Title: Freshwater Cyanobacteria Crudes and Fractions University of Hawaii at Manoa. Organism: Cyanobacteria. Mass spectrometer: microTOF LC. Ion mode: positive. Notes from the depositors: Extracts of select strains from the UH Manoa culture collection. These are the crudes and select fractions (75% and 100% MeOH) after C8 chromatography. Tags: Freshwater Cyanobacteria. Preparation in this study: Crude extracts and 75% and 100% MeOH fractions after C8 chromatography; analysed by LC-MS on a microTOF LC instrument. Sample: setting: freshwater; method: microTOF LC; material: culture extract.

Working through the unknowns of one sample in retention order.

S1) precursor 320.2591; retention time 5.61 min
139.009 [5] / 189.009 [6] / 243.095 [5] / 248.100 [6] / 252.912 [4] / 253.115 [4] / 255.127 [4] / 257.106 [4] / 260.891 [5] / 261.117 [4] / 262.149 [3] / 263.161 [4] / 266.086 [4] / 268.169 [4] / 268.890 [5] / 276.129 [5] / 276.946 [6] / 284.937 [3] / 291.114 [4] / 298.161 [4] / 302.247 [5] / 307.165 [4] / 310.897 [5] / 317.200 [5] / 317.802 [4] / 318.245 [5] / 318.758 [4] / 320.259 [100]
Best ion formula, uncertain: C20H34NO2+.

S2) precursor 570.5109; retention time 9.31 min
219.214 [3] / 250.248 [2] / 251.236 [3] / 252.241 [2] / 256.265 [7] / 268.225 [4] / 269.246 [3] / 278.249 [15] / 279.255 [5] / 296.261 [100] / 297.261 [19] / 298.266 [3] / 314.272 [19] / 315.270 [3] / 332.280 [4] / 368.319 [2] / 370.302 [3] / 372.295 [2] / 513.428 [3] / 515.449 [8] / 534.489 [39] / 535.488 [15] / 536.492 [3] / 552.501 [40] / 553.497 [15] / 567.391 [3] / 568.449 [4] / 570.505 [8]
The ion is C34H68NO5+. A better scan would help confirm this. Some main peaks are unassigned, so the spectrum may be mixed.

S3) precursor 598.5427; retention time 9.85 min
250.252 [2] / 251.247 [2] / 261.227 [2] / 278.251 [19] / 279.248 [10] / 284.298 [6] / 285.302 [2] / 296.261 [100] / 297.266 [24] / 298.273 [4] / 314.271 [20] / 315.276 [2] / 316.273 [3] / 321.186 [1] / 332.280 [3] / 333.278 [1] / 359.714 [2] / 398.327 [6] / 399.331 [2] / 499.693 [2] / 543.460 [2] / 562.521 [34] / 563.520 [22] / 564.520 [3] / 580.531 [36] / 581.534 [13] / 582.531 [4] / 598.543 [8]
The ion is C36H72NO5+.

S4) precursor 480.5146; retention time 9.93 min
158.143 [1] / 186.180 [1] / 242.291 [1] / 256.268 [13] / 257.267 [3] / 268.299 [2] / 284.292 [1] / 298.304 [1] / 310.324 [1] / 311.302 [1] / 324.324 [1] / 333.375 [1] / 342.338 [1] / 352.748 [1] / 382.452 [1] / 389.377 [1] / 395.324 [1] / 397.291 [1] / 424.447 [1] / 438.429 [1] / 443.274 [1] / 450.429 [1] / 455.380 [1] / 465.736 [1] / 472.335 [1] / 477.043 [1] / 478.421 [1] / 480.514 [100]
Ion C32H66NO+, likely [M+H]+ of C32H65NO; structure open.

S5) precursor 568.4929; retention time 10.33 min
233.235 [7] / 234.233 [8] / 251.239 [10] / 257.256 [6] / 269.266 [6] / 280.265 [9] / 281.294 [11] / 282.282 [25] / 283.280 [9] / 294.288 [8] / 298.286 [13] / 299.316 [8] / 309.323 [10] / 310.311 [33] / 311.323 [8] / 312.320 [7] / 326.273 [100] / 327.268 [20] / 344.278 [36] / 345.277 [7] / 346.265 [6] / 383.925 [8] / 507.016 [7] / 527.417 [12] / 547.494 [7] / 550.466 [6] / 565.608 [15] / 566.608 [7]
Best ion formula, uncertain: C34H66NO5+. Some main peaks are unassigned, so the spectrum may be mixed.

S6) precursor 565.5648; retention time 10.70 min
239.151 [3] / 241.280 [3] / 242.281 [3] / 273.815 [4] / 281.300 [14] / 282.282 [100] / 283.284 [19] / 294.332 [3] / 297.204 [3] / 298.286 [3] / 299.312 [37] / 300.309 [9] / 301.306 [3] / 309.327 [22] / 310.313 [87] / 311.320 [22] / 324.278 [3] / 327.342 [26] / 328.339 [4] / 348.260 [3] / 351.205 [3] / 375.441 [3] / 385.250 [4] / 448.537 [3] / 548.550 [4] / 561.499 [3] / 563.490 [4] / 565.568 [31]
The ion is C36H73N2O2+. Some main peaks are unassigned, so the spectrum may be mixed.

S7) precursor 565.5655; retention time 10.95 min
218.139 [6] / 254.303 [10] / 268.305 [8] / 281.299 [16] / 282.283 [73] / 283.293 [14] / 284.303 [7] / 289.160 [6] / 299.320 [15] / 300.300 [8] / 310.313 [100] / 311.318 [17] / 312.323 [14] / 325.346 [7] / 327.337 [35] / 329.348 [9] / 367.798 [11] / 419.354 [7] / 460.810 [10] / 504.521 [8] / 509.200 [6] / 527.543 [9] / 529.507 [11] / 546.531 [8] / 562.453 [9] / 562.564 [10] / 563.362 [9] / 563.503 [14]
The ion is C36H73N2O2+. A better scan would help confirm this.

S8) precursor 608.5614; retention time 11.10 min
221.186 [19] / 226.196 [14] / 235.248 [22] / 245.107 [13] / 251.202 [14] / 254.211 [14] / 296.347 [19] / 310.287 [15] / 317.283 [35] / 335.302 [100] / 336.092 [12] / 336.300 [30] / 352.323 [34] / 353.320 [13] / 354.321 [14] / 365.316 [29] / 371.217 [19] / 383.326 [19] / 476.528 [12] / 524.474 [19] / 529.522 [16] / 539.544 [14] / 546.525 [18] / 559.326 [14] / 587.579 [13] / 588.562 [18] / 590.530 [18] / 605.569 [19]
Best ion formula, uncertain: C38H74NO4+.

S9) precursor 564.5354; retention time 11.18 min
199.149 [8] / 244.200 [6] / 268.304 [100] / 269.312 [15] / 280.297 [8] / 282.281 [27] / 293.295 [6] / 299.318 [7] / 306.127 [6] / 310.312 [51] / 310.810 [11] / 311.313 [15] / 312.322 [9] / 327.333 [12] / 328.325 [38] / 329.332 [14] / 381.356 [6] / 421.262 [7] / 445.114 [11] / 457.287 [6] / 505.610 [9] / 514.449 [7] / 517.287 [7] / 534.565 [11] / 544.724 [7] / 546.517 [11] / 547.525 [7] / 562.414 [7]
Best ion formula, uncertain: C36H70NO3+. Some main peaks are unassigned, so the spectrum may be mixed.

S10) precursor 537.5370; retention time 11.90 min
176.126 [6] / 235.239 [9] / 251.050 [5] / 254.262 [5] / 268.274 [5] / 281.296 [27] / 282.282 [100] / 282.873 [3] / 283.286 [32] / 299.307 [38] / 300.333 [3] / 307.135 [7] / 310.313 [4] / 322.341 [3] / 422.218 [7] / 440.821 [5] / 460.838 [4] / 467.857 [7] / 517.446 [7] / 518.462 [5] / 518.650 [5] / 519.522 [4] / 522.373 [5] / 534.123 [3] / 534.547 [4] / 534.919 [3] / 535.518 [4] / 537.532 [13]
Best ion formula, uncertain: C34H69N2O2+.

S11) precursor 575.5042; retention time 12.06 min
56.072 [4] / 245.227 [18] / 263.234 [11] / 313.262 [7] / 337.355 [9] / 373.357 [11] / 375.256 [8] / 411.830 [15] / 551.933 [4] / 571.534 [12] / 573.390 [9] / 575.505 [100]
Best ion formula, uncertain: C37H67O4+.

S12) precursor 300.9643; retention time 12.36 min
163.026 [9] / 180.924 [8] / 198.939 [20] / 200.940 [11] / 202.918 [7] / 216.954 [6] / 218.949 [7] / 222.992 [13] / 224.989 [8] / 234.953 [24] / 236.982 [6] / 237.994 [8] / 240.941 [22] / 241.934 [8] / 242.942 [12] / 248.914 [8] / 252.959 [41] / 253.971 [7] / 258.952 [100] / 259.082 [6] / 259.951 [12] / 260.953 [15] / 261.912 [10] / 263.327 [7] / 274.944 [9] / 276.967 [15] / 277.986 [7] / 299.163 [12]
Likely inorganic or metal-containing ion.

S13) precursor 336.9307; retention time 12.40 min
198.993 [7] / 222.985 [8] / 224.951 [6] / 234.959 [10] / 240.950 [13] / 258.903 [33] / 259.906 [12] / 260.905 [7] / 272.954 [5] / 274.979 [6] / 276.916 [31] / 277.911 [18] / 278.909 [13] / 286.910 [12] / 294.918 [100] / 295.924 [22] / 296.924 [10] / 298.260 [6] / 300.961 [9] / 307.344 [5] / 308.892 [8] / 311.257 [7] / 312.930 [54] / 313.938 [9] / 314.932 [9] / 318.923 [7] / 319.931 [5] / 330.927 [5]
Likely inorganic or metal-containing ion.

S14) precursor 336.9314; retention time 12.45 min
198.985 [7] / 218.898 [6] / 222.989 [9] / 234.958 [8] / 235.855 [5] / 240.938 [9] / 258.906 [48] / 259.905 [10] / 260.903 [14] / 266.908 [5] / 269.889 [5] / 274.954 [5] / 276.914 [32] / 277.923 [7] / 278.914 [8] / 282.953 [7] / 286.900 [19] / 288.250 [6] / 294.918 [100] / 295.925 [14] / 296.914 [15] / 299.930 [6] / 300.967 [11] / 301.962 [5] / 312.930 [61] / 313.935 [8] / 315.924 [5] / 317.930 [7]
Likely inorganic or metal-containing ion.

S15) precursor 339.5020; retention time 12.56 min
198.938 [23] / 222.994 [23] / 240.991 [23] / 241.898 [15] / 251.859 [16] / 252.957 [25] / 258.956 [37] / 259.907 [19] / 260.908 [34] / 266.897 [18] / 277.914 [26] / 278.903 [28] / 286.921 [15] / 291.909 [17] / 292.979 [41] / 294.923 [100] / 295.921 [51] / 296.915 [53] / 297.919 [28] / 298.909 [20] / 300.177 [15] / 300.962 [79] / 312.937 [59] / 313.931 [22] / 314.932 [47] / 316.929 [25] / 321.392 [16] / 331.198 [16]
Likely inorganic or metal-containing ion.

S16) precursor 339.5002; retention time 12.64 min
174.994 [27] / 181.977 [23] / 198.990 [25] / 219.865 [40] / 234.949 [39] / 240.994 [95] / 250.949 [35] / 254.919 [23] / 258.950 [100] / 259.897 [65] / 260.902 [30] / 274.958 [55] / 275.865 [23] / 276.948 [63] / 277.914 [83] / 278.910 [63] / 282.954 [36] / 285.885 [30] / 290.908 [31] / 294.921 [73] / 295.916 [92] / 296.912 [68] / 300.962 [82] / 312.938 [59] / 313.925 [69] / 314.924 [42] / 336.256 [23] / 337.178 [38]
Likely inorganic or metal-containing ion.

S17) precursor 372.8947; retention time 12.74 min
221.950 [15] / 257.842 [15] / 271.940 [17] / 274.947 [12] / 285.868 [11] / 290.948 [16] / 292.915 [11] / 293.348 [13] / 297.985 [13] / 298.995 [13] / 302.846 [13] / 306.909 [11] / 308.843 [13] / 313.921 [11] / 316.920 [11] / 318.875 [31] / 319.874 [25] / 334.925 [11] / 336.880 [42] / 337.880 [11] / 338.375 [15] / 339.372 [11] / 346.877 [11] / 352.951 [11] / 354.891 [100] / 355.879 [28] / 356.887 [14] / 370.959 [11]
Likely inorganic or metal-containing ion.

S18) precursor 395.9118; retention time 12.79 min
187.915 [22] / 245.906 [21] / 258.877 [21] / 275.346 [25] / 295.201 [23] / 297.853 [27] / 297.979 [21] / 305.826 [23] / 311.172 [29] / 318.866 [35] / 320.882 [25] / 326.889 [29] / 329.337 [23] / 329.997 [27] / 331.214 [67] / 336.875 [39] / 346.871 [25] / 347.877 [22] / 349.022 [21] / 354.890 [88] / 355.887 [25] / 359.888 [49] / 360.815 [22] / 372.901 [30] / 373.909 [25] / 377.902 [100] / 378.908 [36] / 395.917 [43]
Likely inorganic or metal-containing ion.

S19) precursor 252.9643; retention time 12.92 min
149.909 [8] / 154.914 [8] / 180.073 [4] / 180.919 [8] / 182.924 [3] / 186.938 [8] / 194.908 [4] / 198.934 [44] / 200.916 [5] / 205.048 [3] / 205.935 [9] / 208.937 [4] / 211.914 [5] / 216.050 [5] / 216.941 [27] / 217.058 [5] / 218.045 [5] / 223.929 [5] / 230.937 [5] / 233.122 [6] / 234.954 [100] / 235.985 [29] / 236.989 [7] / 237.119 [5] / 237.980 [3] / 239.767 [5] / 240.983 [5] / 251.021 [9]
Likely inorganic or metal-containing ion.
